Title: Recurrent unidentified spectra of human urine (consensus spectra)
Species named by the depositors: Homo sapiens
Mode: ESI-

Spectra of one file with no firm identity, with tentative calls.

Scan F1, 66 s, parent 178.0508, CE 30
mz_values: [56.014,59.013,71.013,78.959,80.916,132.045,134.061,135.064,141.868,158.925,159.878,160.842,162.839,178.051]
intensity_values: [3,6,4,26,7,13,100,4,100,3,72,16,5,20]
Ion formula C9H8NO3-; adduct and structure open. Some main peaks are unassigned, so the spectrum may be mixed.

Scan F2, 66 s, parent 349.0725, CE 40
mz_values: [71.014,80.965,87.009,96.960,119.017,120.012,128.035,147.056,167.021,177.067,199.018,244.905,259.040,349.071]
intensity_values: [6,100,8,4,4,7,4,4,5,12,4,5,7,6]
Low-mass fragments fit 87.009 C3H3O3-, 71.014 C3H3O2-. Formula candidates: C12H17N2O8S- 0.29. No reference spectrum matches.

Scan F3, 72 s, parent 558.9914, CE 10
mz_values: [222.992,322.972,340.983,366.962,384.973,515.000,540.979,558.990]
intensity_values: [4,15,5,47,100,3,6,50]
Likely inorganic or metal-containing ion.

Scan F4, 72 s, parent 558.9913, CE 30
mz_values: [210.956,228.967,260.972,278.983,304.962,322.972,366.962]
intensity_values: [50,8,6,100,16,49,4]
Likely inorganic or metal-containing ion.

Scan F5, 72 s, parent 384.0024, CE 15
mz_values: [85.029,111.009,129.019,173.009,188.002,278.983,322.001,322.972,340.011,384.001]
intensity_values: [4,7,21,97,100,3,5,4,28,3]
Neutral losses: CO2 to 340.011. Low-mass fragments fit 111.009 C5H3O3-. Formula candidates: C14H10NO10S- 0.12. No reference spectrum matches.

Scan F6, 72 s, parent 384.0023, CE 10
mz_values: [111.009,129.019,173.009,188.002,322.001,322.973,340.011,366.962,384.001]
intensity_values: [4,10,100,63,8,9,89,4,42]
Neutral losses: CO2 to 340.011. Formula candidates: C14H10NO10S- 0.11. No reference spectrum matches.

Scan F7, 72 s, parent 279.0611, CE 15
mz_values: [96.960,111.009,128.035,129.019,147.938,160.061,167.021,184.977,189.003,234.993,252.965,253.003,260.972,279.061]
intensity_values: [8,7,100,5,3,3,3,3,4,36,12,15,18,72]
Low-mass fragments fit 128.035 C5H6NO3-, 111.009 C5H3O3-. Formula: undetermined. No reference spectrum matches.

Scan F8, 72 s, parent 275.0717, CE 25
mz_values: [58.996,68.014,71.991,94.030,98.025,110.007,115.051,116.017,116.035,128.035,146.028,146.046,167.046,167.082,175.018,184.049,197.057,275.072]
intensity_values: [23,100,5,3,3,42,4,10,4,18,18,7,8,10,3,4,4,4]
ann: ["C2H3S-","C3H2NO-","C2H2NS-",null,null,"C5H4NS-",null,"C4H6NOS-","C4H6NO3-","C5H6NO3-","C5H8NO2S-","C5H8NO4-","C7H7N2O3-","C8H11N2O2-",null,null,null,"C10H15N2O5S- precursor"]
Tentative composition C10H15N2O5S-.

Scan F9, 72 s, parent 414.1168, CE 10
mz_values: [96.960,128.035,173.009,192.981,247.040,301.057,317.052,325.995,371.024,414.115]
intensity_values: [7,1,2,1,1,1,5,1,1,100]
Low-mass fragments fit 128.035 C5H6NO3-. Formula candidates: C17H24N3O5S2- 0.37. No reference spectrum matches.

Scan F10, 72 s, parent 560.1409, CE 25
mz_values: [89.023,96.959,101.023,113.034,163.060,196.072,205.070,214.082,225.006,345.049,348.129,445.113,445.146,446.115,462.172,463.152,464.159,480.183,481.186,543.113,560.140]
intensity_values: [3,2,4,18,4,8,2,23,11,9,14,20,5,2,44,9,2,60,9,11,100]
Neutral losses: NH3 to 543.113, SO3 to 480.183. Formula: undetermined. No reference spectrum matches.

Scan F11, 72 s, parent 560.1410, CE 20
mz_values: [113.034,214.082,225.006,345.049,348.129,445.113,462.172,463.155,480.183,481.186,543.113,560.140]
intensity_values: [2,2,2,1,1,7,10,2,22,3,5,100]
Neutral losses: NH3 to 543.113. Formula candidates: C18H32N3O13P2- 0.65. If C18H32N3O13P2-: peaks explained: 543.113 C18H29N2O13P2-, 214.082 C8H12N3O4-. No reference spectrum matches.

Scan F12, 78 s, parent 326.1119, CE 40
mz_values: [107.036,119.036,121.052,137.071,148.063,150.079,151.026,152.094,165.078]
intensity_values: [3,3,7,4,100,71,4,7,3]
ann: [null,null,"C5H5N4-",null,"C6H6N5-","C6H8N5-",null,"C6H10N5-",null]
Ion formula C12H16N5O6-; adduct and structure open. A better scan would help confirm this.

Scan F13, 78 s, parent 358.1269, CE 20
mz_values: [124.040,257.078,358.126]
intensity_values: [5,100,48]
Formula candidates: C14H20N3O8- 0.54; C12H25NO9P- 0.43. The first would be C14H21N3O8 as [M-H]-. If C14H20N3O8-: fragments: 257.078 C10H13N2O6-, 124.040 C6H6NO2-. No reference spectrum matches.

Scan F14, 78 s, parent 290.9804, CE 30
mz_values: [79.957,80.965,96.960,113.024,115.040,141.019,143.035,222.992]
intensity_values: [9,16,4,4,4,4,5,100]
Formula candidates: C9H7O9S- 0.30. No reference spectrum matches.

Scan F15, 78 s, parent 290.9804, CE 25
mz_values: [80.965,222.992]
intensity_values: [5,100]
Formula candidates: C9H7O9S- 0.14. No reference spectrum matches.

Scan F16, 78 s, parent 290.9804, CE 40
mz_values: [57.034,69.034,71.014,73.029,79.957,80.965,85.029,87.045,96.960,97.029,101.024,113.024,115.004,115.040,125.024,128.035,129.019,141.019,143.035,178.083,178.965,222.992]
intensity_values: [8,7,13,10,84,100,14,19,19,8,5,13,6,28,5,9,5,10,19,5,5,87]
Low-mass fragments fit 115.004 C4H3O4-, 113.024 C5H5O3-, 87.045 C4H7O2-, 85.029 C4H5O2-, 73.029 C3H5O2-, 71.014 C3H3O2-, 57.034 C3H5O-. Formula candidates: C9H7O9S- 0.31. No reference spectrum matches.

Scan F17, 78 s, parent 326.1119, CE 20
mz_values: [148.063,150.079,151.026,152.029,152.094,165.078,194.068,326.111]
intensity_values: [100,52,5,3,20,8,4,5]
ann: ["C6H6N5-","C6H8N5-","C5H3N4O2-",null,"C6H10N5-","C7H9N4O-",null,"C12H16N5O6- precursor"]
Ion formula C12H16N5O6-; adduct and structure open. Class: Purine nucleosides. A better scan would help confirm this.

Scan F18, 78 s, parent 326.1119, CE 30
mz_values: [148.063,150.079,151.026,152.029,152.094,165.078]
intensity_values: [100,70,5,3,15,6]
ann: ["C6H6N5-","C6H8N5-","C5H3N4O2-",null,"C6H10N5-","C7H9N4O-"]
Ion formula C12H16N5O6-; adduct and structure open. Class: Purine nucleosides. A better scan would help confirm this.

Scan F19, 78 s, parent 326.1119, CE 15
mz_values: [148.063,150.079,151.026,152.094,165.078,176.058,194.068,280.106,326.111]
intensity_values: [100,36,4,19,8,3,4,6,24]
ann: ["C6H6N5-","C6H8N5-",null,"C6H10N5-","C7H9N4O-",null,null,"C11H14N5O4- loss of CH2O2","C12H16N5O6- precursor"]
Ion formula C12H16N5O6-; adduct and structure open. A better scan would help confirm this.

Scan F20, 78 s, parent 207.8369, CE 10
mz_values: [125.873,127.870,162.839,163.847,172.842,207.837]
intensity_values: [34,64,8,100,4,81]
Likely inorganic or metal-containing ion.

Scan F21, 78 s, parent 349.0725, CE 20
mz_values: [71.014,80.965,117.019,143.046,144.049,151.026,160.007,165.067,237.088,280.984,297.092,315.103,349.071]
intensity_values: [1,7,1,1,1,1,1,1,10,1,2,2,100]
Low-mass fragments fit 71.014 C3H3O2-. Formula candidates: C12H17N2O8S- 0.22. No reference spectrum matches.

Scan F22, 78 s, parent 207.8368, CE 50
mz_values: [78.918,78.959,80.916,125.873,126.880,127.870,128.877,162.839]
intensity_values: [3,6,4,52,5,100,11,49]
Likely inorganic or metal-containing ion.
